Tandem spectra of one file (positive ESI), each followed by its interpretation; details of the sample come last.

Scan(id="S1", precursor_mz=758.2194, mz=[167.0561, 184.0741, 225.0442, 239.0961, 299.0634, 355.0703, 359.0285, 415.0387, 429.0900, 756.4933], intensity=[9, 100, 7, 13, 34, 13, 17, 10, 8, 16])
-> Reads as siloxane background ion. It comes off at 10.3 min.

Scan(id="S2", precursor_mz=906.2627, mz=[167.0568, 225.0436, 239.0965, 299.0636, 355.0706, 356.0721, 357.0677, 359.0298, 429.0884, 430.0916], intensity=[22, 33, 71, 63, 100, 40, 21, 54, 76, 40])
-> Reads as siloxane background ion. It comes off at 10.7 min.

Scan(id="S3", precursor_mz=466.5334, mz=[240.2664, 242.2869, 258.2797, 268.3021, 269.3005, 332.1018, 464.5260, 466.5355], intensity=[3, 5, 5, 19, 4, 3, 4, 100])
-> Formula candidates: C32H68N+ (41% of fragment height). It comes off at 11.0 min.

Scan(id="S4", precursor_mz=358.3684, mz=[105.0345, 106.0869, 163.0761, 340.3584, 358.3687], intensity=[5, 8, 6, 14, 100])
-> Composition C22H48NO2+; not identified further. It comes off at 7.8 min.
Fragment ions: 358.3687 precursor | 340.3584 C22H46NO+ | 106.0869 C4H12NO2+
Candidates for C22H44O2 [M+NH4]+, with the chance of each: behenic-acid, CCCCCCCCCCCCCCCCCCCCCC(=O)O: 27% | none of these: 73%

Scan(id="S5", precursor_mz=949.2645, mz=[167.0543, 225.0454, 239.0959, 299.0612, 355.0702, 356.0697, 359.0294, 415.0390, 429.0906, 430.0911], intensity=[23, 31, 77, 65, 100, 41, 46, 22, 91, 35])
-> Reads as siloxane background ion. It comes off at 10.7 min.

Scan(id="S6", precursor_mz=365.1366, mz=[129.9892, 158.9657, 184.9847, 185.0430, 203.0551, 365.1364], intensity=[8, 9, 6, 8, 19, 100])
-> Best ion formula, uncertain: C20H22NaO5+. This scan alone may not settle the call. It comes off at 12.8 min.

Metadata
Source given for the study: food fermentation metagenome
Acquired on: maXis
Preparation in this study: Ethanol extraction of fermented liquids; C18 reversed-phase UHPLC, Bruker maXis Impact, positive polarity LC-MS/MS.
Method: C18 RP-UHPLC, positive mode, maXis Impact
Extract: ethanol
Dataset: GFOP - Food - Plate3 fermentedLQ
Repository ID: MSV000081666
